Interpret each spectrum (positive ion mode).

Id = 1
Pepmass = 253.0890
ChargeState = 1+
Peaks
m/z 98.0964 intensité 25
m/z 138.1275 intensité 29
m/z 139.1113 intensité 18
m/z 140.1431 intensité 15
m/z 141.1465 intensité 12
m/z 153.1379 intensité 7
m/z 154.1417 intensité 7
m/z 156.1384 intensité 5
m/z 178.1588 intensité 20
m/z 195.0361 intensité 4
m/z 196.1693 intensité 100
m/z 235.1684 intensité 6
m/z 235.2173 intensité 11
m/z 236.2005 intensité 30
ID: No annotation. It comes off at 1.6 min.

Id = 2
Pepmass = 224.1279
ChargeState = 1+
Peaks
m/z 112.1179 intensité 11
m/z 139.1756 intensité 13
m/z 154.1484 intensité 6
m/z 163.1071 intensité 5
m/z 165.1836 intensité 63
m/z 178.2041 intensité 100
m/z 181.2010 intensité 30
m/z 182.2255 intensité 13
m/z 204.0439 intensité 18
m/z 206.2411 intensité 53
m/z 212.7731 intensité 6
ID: Ion formula probably C12H18NO3+. This scan alone may not settle the call. Some main peaks are unassigned, so the spectrum may be mixed. It comes off at 1.6 min.

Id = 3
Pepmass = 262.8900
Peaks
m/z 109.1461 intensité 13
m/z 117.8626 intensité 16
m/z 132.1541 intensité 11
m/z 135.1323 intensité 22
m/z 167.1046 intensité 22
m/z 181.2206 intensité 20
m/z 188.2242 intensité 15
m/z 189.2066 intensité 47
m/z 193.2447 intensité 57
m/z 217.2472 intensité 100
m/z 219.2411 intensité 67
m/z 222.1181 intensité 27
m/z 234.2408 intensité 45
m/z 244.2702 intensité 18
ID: Reads as inorganic or metal-containing ion. This scan alone may not settle the call. Confidence 0.52. It comes off at 1.1 min.

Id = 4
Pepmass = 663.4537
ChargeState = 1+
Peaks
m/z 439.2025 intensité 10 (C26H32O4P+)
m/z 495.2649 intensité 100 (C30H40O4P+ loss of C12H24)
m/z 551.3280 intensité 80 (C34H48O4P+ loss of C8H16)
m/z 607.3905 intensité 29 (C38H56O4P+ loss of C4H8)
m/z 663.4514 intensité 4 (precursor)
ID: [M+H]+ of C42H63O4P, probably Tris(2,4-di-tert-butylphenyl)phosphate, CC(C)(C)c1ccc(OP(=O)(Oc2ccc(C(C)(C)C)cc2C(C)(C)C)Oc2ccc(C(C)(C)C)cc2C(C)(C)C)c(C(C)(C)C)c1. Confidence 0.80. It comes off at 1.2 min.
Possible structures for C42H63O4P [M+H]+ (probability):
- Tris(2,4-di-tert-butylphenyl)phosphate, CC(C)(C)c1ccc(OP(=O)(Oc2ccc(C(C)(C)C)cc2C(C)(C)C)Oc2ccc(C(C)(C)C)cc2C(C)(C)C)c(C(C)(C)C)c1: 0.80
- tris(3,5-ditert-butylphenyl) phosphate, CC(C)(C)c1cc(OP(=O)(Oc2cc(C(C)(C)C)cc(C(C)(C)C)c2)Oc2cc(C(C)(C)C)cc(C(C)(C)C)c2)cc(C(C)(C)C)c1: 0.04
- other: 0.16

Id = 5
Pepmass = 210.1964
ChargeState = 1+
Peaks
m/z 113.1077 intensité 6 (C6H13N2+ loss of C6H11N)
m/z 138.1275 intensité 26 (C9H16N+ loss of C3H8N2)
m/z 148.1116 intensité 6
m/z 148.9565 intensité 5
m/z 150.0912 intensité 10
m/z 153.1385 intensité 100 (C9H17N2+ loss of C3H7N)
m/z 164.1069 intensité 13
m/z 164.9571 intensité 14
m/z 167.9934 intensité 8
m/z 192.0643 intensité 7
m/z 192.1011 intensité 14
m/z 192.1367 intensité 7
m/z 193.1698 intensité 9 (C12H21N2+ loss of NH3)
m/z 210.1977 intensité 28 (precursor)
ID: Likely formula C12H23N3 ([M+H]+, ion C12H24N3+). This scan alone may not settle the call. Confidence 0.79. It comes off at 0.2 min.

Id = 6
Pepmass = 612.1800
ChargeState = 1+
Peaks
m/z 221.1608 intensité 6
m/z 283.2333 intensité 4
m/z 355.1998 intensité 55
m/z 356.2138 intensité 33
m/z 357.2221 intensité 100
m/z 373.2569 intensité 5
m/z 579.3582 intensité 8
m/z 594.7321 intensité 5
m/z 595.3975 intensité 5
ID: Reads as siloxane background ion. This scan alone may not settle the call. Confidence 0.78. It comes off at 1.3 min.

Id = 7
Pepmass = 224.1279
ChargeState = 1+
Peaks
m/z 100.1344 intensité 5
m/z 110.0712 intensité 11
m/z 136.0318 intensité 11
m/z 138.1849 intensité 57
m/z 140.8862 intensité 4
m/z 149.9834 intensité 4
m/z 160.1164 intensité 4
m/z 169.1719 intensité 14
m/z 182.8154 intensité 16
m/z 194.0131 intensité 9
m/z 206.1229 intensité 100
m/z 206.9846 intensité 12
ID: Ion formula probably C12H18NO3+. Some main peaks are unassigned, so the spectrum may be mixed. It comes off at 0.5 min.

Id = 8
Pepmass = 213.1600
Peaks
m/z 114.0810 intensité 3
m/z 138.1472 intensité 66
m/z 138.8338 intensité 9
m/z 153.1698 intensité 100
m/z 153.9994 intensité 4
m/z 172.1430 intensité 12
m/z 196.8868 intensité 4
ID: The ion is C11H21N2O2+. This scan alone may not settle the call. Some main peaks are unassigned, so the spectrum may be mixed. It comes off at 0.8 min.

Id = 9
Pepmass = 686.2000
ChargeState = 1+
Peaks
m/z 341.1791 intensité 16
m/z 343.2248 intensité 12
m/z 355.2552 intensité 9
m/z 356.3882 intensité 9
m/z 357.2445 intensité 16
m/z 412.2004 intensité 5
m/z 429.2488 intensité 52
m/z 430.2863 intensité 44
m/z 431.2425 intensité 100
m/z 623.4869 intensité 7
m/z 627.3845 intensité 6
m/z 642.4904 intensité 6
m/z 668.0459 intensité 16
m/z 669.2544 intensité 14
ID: Reads as siloxane background ion. This scan alone may not settle the call. Confidence 0.93. It comes off at 0.6 min.

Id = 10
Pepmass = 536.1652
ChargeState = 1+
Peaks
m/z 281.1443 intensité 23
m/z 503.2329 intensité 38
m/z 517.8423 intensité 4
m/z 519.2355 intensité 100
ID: Reads as siloxane background ion. This scan alone may not settle the call. Confidence 0.93. It comes off at 1.1 min.

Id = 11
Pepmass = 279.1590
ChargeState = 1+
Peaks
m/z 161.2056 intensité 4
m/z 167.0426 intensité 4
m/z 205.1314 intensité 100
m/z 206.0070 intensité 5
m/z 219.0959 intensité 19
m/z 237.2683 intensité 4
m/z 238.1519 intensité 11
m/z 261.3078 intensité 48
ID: The ion is C16H23O4+. This scan alone may not settle the call. Some main peaks are unassigned, so the spectrum may be mixed. It comes off at 1.3 min.

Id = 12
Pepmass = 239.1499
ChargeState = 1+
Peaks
m/z 98.0964 intensité 10 (C6H12N+ loss of C5H7N3O2)
m/z 124.1119 intensité 20 (C8H14N+ loss of C3H5N3O2)
m/z 125.0957 intensité 12 (C8H13O+ loss of C3H6N4O)
m/z 138.1275 intensité 13 (C9H16N+ loss of C2H3N3O2)
m/z 139.1116 intensité 18 (C9H15O+ loss of C2H4N4O)
m/z 155.0926 intensité 14 (C6H11N4O+ loss of C5H8O)
m/z 164.1434 intensité 17
m/z 179.0927 intensité 20 (C8H11N4O+ loss of C3H8O)
m/z 182.1536 intensité 100
m/z 196.1695 intensité 25
m/z 197.1032 intensité 25 (C8H13N4O2+ loss of C3H6)
m/z 214.9984 intensité 13
m/z 221.2009 intensité 25
m/z 222.1848 intensité 33
ID: Ion formula probably C11H19N4O2+. The call may need more than this one scan. Confidence 0.76. It comes off at 0.4 min.

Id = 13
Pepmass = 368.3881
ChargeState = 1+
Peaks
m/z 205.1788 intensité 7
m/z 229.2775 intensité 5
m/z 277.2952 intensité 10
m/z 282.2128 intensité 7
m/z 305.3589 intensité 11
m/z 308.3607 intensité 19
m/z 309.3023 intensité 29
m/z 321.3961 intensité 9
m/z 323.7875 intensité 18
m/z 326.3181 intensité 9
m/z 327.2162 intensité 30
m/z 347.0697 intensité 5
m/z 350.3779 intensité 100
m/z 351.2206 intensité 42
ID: Ion formula probably C24H50NO+. Some main peaks are unassigned, so the spectrum may be mixed. It comes off at 1.5 min.

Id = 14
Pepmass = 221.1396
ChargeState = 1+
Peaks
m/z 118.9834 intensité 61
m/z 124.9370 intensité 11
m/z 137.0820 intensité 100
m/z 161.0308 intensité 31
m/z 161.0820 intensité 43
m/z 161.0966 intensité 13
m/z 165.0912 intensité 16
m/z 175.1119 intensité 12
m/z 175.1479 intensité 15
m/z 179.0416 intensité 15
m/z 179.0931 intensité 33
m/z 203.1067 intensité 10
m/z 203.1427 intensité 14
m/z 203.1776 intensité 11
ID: Neutral losses: C3H6 to 179.0931. It comes off at 0.4 min.

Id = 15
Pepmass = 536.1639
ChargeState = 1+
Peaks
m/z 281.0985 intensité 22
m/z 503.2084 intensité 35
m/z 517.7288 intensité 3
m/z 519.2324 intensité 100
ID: Ion formula probably C26H26F4N3O3S+. This scan alone may not settle the call. Some main peaks are unassigned, so the spectrum may be mixed. It comes off at 0.1 min.

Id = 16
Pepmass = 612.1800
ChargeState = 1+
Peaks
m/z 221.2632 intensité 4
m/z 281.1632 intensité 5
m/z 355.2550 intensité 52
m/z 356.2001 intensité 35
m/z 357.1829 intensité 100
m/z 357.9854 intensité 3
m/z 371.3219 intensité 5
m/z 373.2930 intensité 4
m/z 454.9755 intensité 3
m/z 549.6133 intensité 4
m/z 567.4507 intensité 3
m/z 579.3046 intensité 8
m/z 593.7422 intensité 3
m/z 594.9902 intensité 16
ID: Reads as siloxane background ion. This scan alone may not settle the call. Confidence 0.88. It comes off at 0.3 min.

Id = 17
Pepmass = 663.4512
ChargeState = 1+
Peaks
m/z 439.2030 intensité 13 (C26H32O4P+)
m/z 495.2650 intensité 100 (C30H40O4P+ loss of C12H24)
m/z 551.3282 intensité 88 (C34H48O4P+ loss of C8H16)
m/z 607.3906 intensité 31 (C38H56O4P+ loss of C4H8)
m/z 663.4550 intensité 4 (precursor)
ID: [M+H]+ of C42H63O4P, probably Tris(2,4-di-tert-butylphenyl)phosphate, CC(C)(C)c1ccc(OP(=O)(Oc2ccc(C(C)(C)C)cc2C(C)(C)C)Oc2ccc(C(C)(C)C)cc2C(C)(C)C)c(C(C)(C)C)c1. Confidence 0.80. It comes off at 0.1 min.
Possible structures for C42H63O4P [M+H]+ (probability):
- Tris(2,4-di-tert-butylphenyl)phosphate, CC(C)(C)c1ccc(OP(=O)(Oc2ccc(C(C)(C)C)cc2C(C)(C)C)Oc2ccc(C(C)(C)C)cc2C(C)(C)C)c(C(C)(C)C)c1: 0.80
- tris(3,5-ditert-butylphenyl) phosphate, CC(C)(C)c1cc(OP(=O)(Oc2cc(C(C)(C)C)cc(C(C)(C)C)c2)Oc2cc(C(C)(C)C)cc(C(C)(C)C)c2)cc(C(C)(C)C)c1: 0.04
- other: 0.16

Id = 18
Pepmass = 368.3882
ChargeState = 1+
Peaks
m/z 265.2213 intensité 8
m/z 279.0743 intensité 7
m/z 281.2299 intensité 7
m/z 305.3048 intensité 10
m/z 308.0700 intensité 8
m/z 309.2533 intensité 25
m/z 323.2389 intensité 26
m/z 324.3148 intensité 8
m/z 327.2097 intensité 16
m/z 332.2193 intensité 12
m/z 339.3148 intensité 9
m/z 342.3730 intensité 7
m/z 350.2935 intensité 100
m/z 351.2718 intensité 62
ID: Ion formula probably C24H50NO+. Some main peaks are unassigned, so the spectrum may be mixed. It comes off at 0.5 min.

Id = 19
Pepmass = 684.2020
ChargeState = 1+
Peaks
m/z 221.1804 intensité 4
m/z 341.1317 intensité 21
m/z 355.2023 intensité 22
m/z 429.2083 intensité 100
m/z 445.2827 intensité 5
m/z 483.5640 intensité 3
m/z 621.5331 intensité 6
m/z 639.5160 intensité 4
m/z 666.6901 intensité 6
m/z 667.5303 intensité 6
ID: Reads as siloxane background ion. This scan alone may not settle the call. Confidence 0.93. It comes off at 0.3 min.

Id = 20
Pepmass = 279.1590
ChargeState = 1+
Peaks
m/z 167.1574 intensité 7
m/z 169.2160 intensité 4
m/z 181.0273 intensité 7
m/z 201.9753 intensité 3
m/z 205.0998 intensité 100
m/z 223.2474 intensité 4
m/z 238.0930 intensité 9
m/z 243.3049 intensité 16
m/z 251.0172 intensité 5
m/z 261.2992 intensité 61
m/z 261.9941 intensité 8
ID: The ion is C16H23O4+. This scan alone may not settle the call. It comes off at 0.4 min.

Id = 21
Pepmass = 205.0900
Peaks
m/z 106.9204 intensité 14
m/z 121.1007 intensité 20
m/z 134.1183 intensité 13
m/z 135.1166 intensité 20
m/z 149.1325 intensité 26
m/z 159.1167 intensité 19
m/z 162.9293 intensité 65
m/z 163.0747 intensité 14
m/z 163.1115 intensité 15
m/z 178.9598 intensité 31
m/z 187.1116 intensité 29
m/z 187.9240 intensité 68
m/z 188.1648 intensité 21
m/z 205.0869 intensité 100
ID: Fragments with one fitting formula: 159.1167 C12H15+. It comes off at 1.0 min.

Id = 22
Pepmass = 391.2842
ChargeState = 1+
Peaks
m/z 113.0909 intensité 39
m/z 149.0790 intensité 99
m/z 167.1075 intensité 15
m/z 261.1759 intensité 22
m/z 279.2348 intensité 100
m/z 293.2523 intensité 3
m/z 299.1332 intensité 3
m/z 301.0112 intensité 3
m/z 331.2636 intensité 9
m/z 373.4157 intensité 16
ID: Ion formula probably C24H39O4+. This scan alone may not settle the call. Some main peaks are unassigned, so the spectrum may be mixed. It comes off at 1.2 min.

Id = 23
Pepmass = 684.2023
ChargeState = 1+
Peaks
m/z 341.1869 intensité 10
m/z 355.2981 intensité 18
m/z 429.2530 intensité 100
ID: Reads as siloxane background ion. This scan alone may not settle the call. Confidence 0.93. It comes off at 1.3 min.

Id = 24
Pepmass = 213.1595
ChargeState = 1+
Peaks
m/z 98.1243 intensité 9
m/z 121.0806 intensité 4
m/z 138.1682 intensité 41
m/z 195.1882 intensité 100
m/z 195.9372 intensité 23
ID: The ion is C11H21N2O2+. This scan alone may not settle the call. Some main peaks are unassigned, so the spectrum may be mixed. It comes off at 1.8 min.

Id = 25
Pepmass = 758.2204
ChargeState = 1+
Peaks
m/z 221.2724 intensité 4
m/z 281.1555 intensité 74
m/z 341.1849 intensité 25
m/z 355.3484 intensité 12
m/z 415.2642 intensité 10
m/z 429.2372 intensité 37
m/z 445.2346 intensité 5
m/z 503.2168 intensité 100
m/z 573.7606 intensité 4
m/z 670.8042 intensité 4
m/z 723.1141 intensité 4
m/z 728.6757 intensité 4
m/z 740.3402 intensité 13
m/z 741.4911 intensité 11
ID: Reads as siloxane background ion. This scan alone may not settle the call. Confidence 0.93. It comes off at 0.7 min.

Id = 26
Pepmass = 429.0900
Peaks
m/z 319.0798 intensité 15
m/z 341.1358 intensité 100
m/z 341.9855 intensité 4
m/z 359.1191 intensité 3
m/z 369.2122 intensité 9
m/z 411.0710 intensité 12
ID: Reads as siloxane background ion. This scan alone may not settle the call. Confidence 0.93. It comes off at 1.5 min.

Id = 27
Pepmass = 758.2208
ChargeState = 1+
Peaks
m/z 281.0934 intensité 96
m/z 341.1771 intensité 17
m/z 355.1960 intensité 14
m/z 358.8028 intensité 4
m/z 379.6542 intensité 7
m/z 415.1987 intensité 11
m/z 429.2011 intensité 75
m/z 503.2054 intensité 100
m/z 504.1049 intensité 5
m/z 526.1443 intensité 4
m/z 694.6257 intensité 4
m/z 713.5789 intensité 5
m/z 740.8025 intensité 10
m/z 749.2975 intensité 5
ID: Reads as siloxane background ion. This scan alone may not settle the call. Confidence 0.93. It comes off at 1.7 min.

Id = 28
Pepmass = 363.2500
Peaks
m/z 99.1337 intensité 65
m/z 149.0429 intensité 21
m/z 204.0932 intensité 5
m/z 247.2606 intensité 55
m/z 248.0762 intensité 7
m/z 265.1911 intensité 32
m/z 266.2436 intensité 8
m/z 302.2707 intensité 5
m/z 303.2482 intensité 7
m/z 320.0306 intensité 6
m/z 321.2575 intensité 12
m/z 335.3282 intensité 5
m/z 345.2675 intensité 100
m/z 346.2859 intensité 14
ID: Ion formula probably C20H36NaO4+. This scan alone may not settle the call. Some main peaks are unassigned, so the spectrum may be mixed. It comes off at 0.5 min.

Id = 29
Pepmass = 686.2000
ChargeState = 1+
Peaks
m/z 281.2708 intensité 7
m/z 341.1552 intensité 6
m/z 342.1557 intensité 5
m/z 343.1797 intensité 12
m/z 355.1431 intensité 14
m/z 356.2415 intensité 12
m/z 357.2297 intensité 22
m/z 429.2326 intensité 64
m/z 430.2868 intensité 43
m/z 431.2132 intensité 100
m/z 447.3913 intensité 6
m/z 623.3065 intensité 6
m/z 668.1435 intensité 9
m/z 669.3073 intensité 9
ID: Reads as siloxane background ion. This scan alone may not settle the call. Confidence 0.93. It comes off at 1.7 min.

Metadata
Organism: Homo sapiens
Mass spectrometer: LTQ Orbitrap Velos
This injection: time: 24 h; method: lipidomics LC-MS/MS positive mode, HSS T3 column, LTQ Orbitrap Velos; material: primary human airway epithelial cells; treatment: mock infection
Title: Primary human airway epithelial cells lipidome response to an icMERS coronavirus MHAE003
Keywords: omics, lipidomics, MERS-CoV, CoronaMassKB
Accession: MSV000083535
